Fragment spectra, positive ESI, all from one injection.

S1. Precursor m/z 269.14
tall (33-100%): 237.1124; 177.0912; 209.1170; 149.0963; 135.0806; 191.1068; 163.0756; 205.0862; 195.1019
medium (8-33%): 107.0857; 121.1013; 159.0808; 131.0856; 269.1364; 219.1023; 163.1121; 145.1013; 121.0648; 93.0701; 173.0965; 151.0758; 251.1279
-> Fragments with one fitting formula: 163.1121 C11H15O+, 151.0758 C9H11O2+, 149.0963 C10H13O+, 145.1013 C11H13+, 135.0806 C9H11O+, 131.0856 C10H11+, 121.1013 C9H13+, 121.0648 C8H9O+, 107.0857 C8H11+, 93.0701 C7H9+. Elutes at 6.9 min.

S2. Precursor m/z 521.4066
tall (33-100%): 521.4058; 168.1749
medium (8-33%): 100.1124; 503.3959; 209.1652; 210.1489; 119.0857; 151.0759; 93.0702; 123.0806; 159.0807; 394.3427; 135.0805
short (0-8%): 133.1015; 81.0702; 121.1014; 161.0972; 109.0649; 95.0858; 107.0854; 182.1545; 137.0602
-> Fragments with one fitting formula: 168.1749 C11H22N+, 151.0759 C9H11O2+, 137.0602 C8H9O2+, 135.0805 C9H11O+, 133.1015 C10H13+, 123.0806 C8H11O+, 121.1014 C9H13+, 119.0857 C9H11+, 109.0649 C7H9O+, 107.0854 C8H11+, 100.1124 C6H14N+, 95.0858 C7H11+, 93.0702 C7H9+, 81.0702 C6H9+. Elutes at 7.1 min.

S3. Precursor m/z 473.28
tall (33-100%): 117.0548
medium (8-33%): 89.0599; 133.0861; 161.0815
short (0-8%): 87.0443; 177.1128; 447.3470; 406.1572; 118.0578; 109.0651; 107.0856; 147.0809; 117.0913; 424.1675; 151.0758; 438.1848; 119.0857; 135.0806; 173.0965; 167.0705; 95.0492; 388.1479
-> Fragments with one fitting formula: 133.0861 C6H13O3+, 117.0548 C5H9O3+, 89.0599 C4H9O2+. Elutes at 6.6 min.

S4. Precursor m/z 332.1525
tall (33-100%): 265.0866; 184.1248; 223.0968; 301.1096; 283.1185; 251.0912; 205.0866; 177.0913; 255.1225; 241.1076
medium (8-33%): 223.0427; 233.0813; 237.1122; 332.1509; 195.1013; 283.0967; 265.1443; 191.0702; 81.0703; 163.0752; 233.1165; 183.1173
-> Probably not a sample metabolite as such: calcium adduct ion, CaC15H24N4O2+. Elutes at 7.0 min.

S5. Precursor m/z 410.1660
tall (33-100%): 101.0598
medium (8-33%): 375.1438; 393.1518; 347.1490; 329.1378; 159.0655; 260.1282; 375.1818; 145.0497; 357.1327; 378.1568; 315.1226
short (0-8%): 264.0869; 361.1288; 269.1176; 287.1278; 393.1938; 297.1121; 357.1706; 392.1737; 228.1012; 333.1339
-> Fragments with one fitting formula: 159.0655 C7H11O4+, 145.0497 C6H9O4+, 101.0598 C5H9O2+. Elutes at 5.8 min.

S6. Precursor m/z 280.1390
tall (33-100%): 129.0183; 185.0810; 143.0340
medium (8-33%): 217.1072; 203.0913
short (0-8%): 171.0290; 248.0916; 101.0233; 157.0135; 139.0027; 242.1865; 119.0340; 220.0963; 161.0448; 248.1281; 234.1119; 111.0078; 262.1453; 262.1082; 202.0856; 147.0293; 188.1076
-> No confident match or formula. Elutes at 5.7 min.

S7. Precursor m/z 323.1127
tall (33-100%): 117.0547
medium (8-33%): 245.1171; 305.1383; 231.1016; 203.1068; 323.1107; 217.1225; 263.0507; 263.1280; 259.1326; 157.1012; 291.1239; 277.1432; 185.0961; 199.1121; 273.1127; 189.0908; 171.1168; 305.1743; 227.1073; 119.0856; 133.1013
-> Fragments with one fitting formula: 157.1012 C12H13+, 133.1013 C10H13+, 119.0856 C9H11+, 117.0547 C5H9O3+. Elutes at 6.4 min.

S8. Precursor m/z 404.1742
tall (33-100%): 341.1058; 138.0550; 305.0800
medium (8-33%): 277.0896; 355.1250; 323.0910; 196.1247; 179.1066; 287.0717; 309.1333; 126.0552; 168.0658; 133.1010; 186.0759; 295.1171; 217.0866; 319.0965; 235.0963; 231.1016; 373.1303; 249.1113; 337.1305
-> Fragments with one fitting formula: 168.0658 C8H10NO3+, 138.0550 C7H8NO2+, 133.1010 C10H13+, 126.0552 C6H8NO2+. Elutes at 6.8 min.

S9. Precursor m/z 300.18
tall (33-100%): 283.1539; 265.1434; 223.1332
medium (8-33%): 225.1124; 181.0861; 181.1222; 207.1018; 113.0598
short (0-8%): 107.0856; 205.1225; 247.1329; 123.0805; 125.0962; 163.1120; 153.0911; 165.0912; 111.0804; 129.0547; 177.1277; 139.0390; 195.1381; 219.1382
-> Fragments with one fitting formula: 125.0962 C8H13O+, 123.0805 C8H11O+, 113.0598 C6H9O2+, 107.0856 C8H11+. Elutes at 6.6 min.

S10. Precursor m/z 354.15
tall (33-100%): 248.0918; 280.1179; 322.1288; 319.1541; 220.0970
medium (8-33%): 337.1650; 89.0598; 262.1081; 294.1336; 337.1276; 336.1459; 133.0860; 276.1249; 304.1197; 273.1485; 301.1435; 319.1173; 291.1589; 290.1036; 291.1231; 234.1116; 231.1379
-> Probably not a sample metabolite as such: calcium adduct ion, CaC12H30N2O5S+. Elutes at 5.7 min.

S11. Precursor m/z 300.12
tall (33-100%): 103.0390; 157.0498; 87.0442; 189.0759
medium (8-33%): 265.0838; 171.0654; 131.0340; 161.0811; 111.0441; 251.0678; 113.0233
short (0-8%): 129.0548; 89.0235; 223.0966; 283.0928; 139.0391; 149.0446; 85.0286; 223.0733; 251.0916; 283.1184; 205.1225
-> Fragments with one fitting formula: 171.0654 C8H11O4+, 161.0811 C7H13O4+, 157.0498 C7H9O4+, 149.0446 C5H9O5+, 139.0391 C7H7O3+, 131.0340 C5H7O4+, 129.0548 C6H9O3+, 113.0233 C5H5O3+, 111.0441 C6H7O2+, 103.0390 C4H7O3+, 89.0235 C3H5O3+, 87.0442 C4H7O2+. Elutes at 6.3 min.

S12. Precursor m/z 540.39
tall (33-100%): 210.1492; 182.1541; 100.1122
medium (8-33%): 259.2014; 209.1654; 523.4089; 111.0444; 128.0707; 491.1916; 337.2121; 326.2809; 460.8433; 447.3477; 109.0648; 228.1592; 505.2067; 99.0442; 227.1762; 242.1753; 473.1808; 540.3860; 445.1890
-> Fragments with one fitting formula: 128.0707 C6H10NO2+, 111.0444 C6H7O2+, 109.0648 C7H9O+, 100.1122 C6H14N+, 99.0442 C5H7O2+. Elutes at 7.1 min.

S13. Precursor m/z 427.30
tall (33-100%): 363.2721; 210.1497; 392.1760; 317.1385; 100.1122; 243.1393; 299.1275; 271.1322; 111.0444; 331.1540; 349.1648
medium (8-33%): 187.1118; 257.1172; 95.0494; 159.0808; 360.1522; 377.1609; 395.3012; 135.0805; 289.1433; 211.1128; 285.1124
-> Fragments with one fitting formula: 135.0805 C9H11O+, 111.0444 C6H7O2+, 100.1122 C6H14N+, 95.0494 C6H7O+. Elutes at 6.9 min.

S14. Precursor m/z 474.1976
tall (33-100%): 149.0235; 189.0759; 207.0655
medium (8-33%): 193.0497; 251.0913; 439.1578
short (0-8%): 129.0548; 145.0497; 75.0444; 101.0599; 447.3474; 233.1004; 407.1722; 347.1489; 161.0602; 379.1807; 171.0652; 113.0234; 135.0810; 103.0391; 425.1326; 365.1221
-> Fragments with one fitting formula: 129.0548 C6H9O3+. Elutes at 7.3 min.

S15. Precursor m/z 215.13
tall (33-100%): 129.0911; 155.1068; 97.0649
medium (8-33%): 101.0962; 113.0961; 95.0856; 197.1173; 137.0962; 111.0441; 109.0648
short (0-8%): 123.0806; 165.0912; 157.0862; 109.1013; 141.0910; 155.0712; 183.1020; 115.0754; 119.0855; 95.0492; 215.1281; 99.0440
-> Fragments with one fitting formula: 157.0862 C8H13O3+, 137.0962 C9H13O+, 109.1013 C8H13+, 95.0856 C7H11+. Elutes at 6.2 min.

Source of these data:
Source given for the study: environmental samples
Mass spectrometer: Q Exactive
Study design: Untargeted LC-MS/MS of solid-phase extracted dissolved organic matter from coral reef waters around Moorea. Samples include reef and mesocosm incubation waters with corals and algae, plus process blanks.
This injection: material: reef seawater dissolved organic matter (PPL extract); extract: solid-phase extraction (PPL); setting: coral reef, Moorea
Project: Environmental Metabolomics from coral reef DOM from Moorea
